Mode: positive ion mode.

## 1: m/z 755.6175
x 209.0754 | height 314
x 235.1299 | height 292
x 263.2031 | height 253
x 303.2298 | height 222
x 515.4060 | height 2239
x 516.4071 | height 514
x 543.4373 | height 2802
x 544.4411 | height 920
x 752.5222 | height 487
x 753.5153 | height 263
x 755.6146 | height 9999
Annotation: Tentative composition C48H83O6+. RT = 572 s.
Peak formulas, by exact mass: 303.2298 C20H31O2+; 515.4060 C33H55O4+; 543.4373 C35H59O4+; 755.6146 C48H83O6+ (precursor)

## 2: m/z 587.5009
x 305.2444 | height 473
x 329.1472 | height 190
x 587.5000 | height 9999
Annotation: Ion formula C36H68NaO4+; adduct and structure open. A better scan would help confirm this. Confidence 0.91. RT = 575 s.
Peak formulas, by exact mass: 305.2444 C18H34NaO2+; 587.5000 C36H68NaO4+ (precursor)

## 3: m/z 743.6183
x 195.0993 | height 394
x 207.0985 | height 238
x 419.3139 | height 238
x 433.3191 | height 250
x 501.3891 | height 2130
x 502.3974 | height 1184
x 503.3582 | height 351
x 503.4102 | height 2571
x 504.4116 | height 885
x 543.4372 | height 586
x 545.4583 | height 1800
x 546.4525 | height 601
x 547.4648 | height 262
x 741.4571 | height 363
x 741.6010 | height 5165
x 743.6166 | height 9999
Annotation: Tentative composition C47H83O6+. RT = 586 s

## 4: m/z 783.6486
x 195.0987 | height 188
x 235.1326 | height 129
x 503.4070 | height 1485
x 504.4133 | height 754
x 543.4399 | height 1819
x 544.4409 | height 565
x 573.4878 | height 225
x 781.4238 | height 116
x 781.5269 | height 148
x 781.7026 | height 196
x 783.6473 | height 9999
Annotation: Tentative composition C50H87O6+. Class: Glycerolipids. Confidence 0.61. RT = 593 s.
Peak formulas, by exact mass: 235.1326 C14H19O3+; 503.4070 C32H55O4+; 543.4399 C35H59O4+; 783.6473 C50H87O6+ (precursor)

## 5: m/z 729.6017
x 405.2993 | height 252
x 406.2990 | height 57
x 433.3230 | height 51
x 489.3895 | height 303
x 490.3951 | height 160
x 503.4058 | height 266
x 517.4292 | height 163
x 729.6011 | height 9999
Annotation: Tentative composition C44H82NaO6+. A better scan would help confirm this. Confidence 0.68. RT = 595 s.
Peak formulas, by exact mass: 405.2993 C25H41O4+; 489.3895 C29H54NaO4+; 729.6011 C44H82NaO6+ (precursor)

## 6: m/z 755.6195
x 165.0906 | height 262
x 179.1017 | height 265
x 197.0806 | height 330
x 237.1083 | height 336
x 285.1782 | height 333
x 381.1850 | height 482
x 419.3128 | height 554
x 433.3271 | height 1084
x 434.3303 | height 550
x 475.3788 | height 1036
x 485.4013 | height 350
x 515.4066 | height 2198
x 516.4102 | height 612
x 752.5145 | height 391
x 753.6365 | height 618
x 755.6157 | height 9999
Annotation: Likely formula C48H82O6 ([M+H]+, ion C48H83O6+). RT = 609 s

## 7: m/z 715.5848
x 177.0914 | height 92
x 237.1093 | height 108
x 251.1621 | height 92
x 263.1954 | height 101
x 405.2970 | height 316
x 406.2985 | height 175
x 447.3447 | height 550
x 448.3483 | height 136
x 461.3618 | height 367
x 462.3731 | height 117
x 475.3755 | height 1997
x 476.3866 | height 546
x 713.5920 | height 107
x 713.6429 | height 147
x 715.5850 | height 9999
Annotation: Tentative composition C43H80NaO6+. RT = 613 s.
Peak formulas, by exact mass: 237.1093 C11H18NaO4+; 447.3447 C28H47O4+; 461.3618 C29H49O4+; 475.3755 C30H51O4+; 715.5850 C43H80NaO6+ (precursor)

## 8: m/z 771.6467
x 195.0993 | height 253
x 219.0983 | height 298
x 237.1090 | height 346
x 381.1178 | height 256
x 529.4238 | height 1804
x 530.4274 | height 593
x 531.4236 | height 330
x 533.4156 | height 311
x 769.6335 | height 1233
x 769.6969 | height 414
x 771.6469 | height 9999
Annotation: Tentative composition C47H88NaO6+. A better scan would help confirm this. RT = 614 s

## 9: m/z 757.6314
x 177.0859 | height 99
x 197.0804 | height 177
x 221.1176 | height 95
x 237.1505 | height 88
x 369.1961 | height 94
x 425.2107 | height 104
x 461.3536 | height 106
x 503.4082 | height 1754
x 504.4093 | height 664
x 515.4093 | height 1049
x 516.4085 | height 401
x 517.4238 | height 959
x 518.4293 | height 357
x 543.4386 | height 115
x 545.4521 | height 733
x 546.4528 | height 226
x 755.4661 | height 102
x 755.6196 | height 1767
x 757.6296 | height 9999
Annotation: Tentative composition C46H86NaO6+. A better scan would help confirm this. RT = 619 s

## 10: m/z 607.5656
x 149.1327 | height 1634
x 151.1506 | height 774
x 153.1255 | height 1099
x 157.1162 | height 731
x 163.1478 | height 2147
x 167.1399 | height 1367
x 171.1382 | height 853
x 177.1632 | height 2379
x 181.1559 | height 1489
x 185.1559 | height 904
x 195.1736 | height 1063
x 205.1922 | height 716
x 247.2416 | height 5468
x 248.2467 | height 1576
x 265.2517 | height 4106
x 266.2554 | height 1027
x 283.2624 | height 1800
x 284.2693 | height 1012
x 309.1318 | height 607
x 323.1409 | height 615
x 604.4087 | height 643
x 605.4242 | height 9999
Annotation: Ion formula C39H75O4+; adduct and structure open. Class: Fatty Acyls. A better scan would help confirm this. Confidence 0.91. RT = 625 s.
Peak formulas, by exact mass: 149.1327 C11H17+; 163.1478 C12H19+; 171.1382 C10H19O2+; 177.1632 C13H21+; 195.1736 C13H23O+; 247.2416 C18H31+; 265.2517 C18H33O+; 283.2624 C18H35O2+

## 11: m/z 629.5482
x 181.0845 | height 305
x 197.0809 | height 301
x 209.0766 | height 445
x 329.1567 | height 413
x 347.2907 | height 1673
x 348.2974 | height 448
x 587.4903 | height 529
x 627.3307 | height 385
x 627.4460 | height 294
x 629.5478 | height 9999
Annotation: Tentative composition C39H74NaO4+. This ion alone may not settle the call. Confidence 0.72. RT = 625 s.
Peak formulas, by exact mass: 181.0845 C10H13O3+; 209.0766 C9H14NaO4+; 347.2907 C21H40NaO2+; 629.5478 C39H74NaO4+ (precursor)

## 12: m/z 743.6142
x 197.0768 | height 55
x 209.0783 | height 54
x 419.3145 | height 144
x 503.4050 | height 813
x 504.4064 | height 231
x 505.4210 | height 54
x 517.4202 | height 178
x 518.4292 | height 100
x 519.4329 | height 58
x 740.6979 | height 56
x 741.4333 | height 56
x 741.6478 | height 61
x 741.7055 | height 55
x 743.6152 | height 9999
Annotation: Tentative composition C45H84NaO6+. RT = 627 s.
Peak formulas, by exact mass: 197.0768 C8H14NaO4+; 209.0783 C9H14NaO4+; 419.3145 C26H43O4+; 503.4050 C30H56NaO4+; 505.4210 C30H58NaO4+; 517.4202 C31H58NaO4+; 743.6152 C45H84NaO6+ (precursor)

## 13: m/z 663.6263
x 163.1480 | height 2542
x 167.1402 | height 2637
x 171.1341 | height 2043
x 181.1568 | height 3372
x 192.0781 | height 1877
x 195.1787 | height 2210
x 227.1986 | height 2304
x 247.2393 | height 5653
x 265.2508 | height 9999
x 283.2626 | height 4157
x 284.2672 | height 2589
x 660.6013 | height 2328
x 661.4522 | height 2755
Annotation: Ion formula C43H83O4+; adduct and structure open. RT = 632 s

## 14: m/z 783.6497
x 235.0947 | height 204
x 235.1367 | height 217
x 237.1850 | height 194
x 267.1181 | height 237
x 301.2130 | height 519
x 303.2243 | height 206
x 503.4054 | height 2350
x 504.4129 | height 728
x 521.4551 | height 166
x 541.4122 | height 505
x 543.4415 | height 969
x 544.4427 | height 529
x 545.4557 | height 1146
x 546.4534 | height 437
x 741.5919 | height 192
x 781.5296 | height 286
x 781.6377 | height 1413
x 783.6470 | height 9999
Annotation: Tentative composition C50H87O6+. RT = 644 s

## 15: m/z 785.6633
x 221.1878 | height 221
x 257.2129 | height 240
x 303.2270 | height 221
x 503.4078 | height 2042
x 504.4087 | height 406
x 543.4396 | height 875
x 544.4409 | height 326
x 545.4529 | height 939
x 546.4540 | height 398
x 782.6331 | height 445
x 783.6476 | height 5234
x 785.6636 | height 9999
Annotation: Ion formula C48H90NaO6+; adduct and structure open. RT = 645 s

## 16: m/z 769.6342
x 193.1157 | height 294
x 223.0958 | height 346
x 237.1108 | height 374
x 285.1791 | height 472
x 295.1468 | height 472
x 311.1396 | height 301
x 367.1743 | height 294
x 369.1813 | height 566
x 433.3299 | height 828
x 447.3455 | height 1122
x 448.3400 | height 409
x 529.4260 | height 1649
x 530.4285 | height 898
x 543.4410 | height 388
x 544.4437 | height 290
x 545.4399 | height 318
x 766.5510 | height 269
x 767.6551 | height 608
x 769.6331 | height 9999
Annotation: Tentative composition C49H85O6+. RT = 646 s

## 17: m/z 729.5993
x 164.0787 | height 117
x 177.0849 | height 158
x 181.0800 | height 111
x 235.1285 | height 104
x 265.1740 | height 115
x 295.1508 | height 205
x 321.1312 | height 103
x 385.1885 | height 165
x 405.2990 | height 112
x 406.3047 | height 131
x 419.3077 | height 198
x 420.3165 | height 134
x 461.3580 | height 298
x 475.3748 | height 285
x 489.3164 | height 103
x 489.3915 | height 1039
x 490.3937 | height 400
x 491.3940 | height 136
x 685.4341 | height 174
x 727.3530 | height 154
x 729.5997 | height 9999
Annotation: Likely formula C44H82O6 ([M+Na]+, ion C44H82NaO6+). A better scan would help confirm this. Confidence 0.71. RT = 648 s.
Peak formulas, by exact mass: 295.1508 C14H24NaO5+; 405.2990 C25H41O4+; 461.3580 C27H50NaO4+; 489.3164 C27H46NaO6+; 489.3915 C31H53O4+; 729.5997 C44H82NaO6+ (precursor)

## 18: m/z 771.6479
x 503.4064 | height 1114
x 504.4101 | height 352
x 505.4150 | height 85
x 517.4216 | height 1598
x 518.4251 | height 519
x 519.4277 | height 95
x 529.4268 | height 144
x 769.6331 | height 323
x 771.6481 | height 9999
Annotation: Tentative composition C47H88NaO6+. RT = 660 s

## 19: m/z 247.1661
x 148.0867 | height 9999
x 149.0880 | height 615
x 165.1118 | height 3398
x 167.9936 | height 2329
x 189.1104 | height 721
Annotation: Fragments with one fitting formula: 165.1118 C7H17O4+, 148.0867 C8H10N3+. No formula scored well. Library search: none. RT = 665 s

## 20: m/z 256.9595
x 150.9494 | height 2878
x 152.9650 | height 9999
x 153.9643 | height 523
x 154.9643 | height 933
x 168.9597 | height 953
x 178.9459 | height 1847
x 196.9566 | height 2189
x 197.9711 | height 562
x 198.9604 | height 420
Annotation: Likely inorganic or metal-containing ion. Confidence 0.80. RT = 680 s

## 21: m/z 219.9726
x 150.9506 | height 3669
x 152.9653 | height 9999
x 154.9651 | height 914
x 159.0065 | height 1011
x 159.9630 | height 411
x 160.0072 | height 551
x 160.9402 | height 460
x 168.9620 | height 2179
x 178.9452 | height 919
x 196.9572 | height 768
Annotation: Likely inorganic or metal-containing ion. Confidence 0.80. RT = 682 s

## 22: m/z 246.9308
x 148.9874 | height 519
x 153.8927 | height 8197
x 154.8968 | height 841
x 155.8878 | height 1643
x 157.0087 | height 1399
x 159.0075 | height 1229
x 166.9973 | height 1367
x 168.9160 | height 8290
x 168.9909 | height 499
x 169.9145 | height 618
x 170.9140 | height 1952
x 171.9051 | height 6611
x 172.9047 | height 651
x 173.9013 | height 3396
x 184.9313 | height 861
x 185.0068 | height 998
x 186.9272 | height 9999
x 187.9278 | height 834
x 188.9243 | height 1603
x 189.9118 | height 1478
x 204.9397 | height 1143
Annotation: Likely inorganic or metal-containing ion. Confidence 0.80. RT = 704 s

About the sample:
Instrument: maXis
Run details: method: LC-MS/MS, maXis Q-ToF, positive mode; material: synthetic acyl ester mixture with fatty acid C15:1; run type: standard
Project: Synthetic mixtures of acyl esters
